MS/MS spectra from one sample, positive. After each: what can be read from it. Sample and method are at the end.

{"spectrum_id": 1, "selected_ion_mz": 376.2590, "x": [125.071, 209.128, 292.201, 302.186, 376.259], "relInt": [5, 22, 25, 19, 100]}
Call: Likely CC(C)(C)C(=O)Nc1cc(NC(=O)C(C)(C)C)cc(NC(=O)C(C)(C)C)c1 (C21H33N3O3, [M+H]+). Likely class: Benzene and substituted derivatives. Confidence 0.72. Retention time: 10.0 min.
Fragment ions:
125.071 C6H9N2O+
209.128 C11H17N2O2+
292.201 C16H26N3O2+ (C5H8O lost)
302.186 C17H24N3O2+ (C4H10O lost)
376.259 C21H34N3O3+ precursor
Possible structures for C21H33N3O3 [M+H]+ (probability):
CC(C)(C)C(=O)Nc1cc(NC(=O)C(C)(C)C)cc(NC(=O)C(C)(C)C)c1, p=72%
other, p=28%

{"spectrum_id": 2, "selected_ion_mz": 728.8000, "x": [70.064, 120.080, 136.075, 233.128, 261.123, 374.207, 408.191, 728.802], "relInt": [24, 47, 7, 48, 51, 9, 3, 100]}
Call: Low-mass fragments fit 136.075 C8H10NO+, 120.080 C8H10N+, 70.064 C4H8N+. Retention time: 7.6 min.

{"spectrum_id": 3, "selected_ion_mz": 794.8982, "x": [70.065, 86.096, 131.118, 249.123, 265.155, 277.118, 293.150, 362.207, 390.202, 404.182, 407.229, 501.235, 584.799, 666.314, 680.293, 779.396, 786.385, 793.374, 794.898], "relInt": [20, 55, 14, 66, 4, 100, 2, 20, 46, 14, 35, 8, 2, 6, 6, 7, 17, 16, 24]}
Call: Low-mass fragments fit 131.118 C6H15N2O+, 86.096 C5H12N+, 70.065 C4H8N+. Retention time: 9.4 min.

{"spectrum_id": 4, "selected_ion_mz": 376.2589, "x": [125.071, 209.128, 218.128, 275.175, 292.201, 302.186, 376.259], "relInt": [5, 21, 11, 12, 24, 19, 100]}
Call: [M+H]+ of C21H33N3O3; best candidate, uncertain: CC(C)(C)C(=O)Nc1cc(NC(=O)C(C)(C)C)cc(NC(=O)C(C)(C)C)c1. Likely class: Benzene and substituted derivatives. Confidence 0.68. Retention time: 10.4 min.
Fragment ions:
125.071 C6H9N2O+
209.128 C11H17N2O2+
218.128 C12H16N3O+
275.175 C16H23N2O2+
292.201 C16H26N3O2+ (C5H8O lost)
302.186 C17H24N3O2+ (C4H10O lost)
376.259 C21H34N3O3+ precursor
Possible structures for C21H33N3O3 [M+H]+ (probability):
CC(C)(C)C(=O)Nc1cc(NC(=O)C(C)(C)C)cc(NC(=O)C(C)(C)C)c1, p=68%
other, p=32%

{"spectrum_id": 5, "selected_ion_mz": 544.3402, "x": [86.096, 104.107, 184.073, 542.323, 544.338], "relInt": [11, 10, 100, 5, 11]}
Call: Probably LPC 20:4, C28H50NO7P, as [M+H]+. Confidence 0.80. Retention time: 11.9 min.
Fragment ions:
86.096 C5H12N+
104.107 C5H14NO+
184.073 C5H15NO4P+
544.338 C28H51NO7P+ precursor

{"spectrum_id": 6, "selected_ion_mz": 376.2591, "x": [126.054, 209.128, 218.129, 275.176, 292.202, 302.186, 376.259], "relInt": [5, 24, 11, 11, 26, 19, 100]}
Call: [M+H]+ of C21H33N3O3; best candidate, uncertain: CC(C)(C)C(=O)Nc1cc(NC(=O)C(C)(C)C)cc(NC(=O)C(C)(C)C)c1. Likely class: Benzene and substituted derivatives. Confidence 0.68. Retention time: 10.5 min.
Fragment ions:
126.054 C6H8NO2+
209.128 C11H17N2O2+
218.129 C12H16N3O+
275.176 C16H23N2O2+
292.202 C16H26N3O2+ (C5H8O lost)
302.186 C17H24N3O2+ (C4H10O lost)
376.259 C21H34N3O3+ precursor
Possible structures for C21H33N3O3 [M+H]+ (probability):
CC(C)(C)C(=O)Nc1cc(NC(=O)C(C)(C)C)cc(NC(=O)C(C)(C)C)c1, p=68%
other, p=32%

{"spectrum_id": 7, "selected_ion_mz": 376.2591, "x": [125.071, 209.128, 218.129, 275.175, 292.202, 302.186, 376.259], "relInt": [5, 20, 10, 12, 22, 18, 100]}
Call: [M+H]+ of C21H33N3O3; best candidate, uncertain: CC(C)(C)C(=O)Nc1cc(NC(=O)C(C)(C)C)cc(NC(=O)C(C)(C)C)c1. Likely class: Benzene and substituted derivatives. Confidence 0.68. Retention time: 10.4 min.
Fragment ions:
125.071 C6H9N2O+
209.128 C11H17N2O2+
218.129 C12H16N3O+
275.175 C16H23N2O2+
292.202 C16H26N3O2+ (C5H8O lost)
302.186 C17H24N3O2+ (C4H10O lost)
376.259 C21H34N3O3+ precursor
Possible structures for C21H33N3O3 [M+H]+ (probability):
CC(C)(C)C(=O)Nc1cc(NC(=O)C(C)(C)C)cc(NC(=O)C(C)(C)C)c1, p=68%
other, p=32%

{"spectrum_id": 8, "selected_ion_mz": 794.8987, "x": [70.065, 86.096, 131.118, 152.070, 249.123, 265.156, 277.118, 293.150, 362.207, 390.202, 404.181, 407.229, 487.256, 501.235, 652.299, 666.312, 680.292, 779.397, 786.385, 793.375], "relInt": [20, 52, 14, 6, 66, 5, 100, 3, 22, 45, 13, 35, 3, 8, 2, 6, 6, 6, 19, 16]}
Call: Low-mass fragments fit 152.070 C8H10NO2+, 131.118 C6H15N2O+, 86.096 C5H12N+, 70.065 C4H8N+. Retention time: 9.5 min.

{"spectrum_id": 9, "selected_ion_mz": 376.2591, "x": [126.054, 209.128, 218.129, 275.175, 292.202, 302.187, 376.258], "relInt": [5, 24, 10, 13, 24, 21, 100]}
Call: [M+H]+ of C21H33N3O3; best candidate, uncertain: CC(C)(C)C(=O)Nc1cc(NC(=O)C(C)(C)C)cc(NC(=O)C(C)(C)C)c1. Likely class: Benzene and substituted derivatives. Confidence 0.68. Retention time: 10.3 min.
Fragment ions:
126.054 C6H8NO2+
209.128 C11H17N2O2+
218.129 C12H16N3O+
275.175 C16H23N2O2+
292.202 C16H26N3O2+ (C5H8O lost)
302.187 C19H26O3+•
376.258 C21H34N3O3+ precursor
Possible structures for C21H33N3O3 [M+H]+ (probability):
CC(C)(C)C(=O)Nc1cc(NC(=O)C(C)(C)C)cc(NC(=O)C(C)(C)C)c1, p=68%
other, p=32%

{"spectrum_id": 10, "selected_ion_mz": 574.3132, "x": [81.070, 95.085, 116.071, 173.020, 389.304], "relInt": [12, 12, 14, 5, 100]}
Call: A weak lead: LPS 22:4, C28H48NO9P, [M+H]+. Confidence 0.58. Retention time: 12.7 min.
Fragment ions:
81.070 C6H9+
95.085 C7H11+
116.071 C5H10NO2+
173.020 C3H10O6P+
389.304 C25H41O3+

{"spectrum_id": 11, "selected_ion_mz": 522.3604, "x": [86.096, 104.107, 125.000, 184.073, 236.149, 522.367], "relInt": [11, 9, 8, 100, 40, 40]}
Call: Low-mass fragments fit 104.107 C5H14NO+, 86.096 C5H12N+. Retention time: 12.9 min.

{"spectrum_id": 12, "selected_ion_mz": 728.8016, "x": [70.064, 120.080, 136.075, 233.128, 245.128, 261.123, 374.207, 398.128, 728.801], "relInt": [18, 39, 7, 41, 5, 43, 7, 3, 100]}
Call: Low-mass fragments fit 136.075 C8H10NO+, 120.080 C8H10N+, 70.064 C4H8N+. Retention time: 7.8 min.

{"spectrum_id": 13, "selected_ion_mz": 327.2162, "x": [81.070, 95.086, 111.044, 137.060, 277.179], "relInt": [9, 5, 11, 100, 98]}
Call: Formula candidates: C18H31O5+, score 0.85. Under C18H31O5+: assigned ions: 277.179 C17H25O3+, 137.060 C8H9O2+, 111.044 C6H7O2+, 95.086 C7H11+, 81.070 C6H9+. Retention time: 11.7 min.

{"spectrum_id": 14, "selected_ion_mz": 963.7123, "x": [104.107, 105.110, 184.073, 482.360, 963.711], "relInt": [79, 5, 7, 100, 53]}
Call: Tentative composition C48H105N2O12P2+. Likely class: Glycerophospholipids. Confidence 0.89. Retention time: 13.0 min.
Fragment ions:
104.107 C5H14NO+
184.073 C5H15NO4P+
482.360 C24H53NO6P+
963.711 C48H105N2O12P2+ precursor

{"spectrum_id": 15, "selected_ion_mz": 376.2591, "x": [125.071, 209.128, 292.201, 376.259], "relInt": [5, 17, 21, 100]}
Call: [M+H]+ of C21H33N3O3; best candidate, uncertain: CC(C)(C)C(=O)Nc1cc(NC(=O)C(C)(C)C)cc(NC(=O)C(C)(C)C)c1. Confidence 0.53. Retention time: 9.7 min.
Fragment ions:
125.071 C6H9N2O+
209.128 C11H17N2O2+
292.201 C16H26N3O2+ (C5H8O lost)
376.259 C21H34N3O3+ precursor
Possible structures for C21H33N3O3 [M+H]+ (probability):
CC(C)(C)C(=O)Nc1cc(NC(=O)C(C)(C)C)cc(NC(=O)C(C)(C)C)c1, p=53%
N-[3,5-bis(3-methylbutanoylamino)phenyl]-3-methylbutanamide, CC(C)CC(=O)Nc1cc(NC(=O)CC(C)C)cc(NC(=O)CC(C)C)c1, p=12%
other, p=35%

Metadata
Organism: Orbicella faveolata
Acquired on: impact II
Preparation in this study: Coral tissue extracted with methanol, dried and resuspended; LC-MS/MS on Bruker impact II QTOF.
Material: coral tissue extract
Time: Fall
Health: healthy (SCTLD absent)
Setting: ECA
Treatment: epoxy
Data set: Orbicella faveolata Coral Study (NSU Summer and Fall samples)
Repository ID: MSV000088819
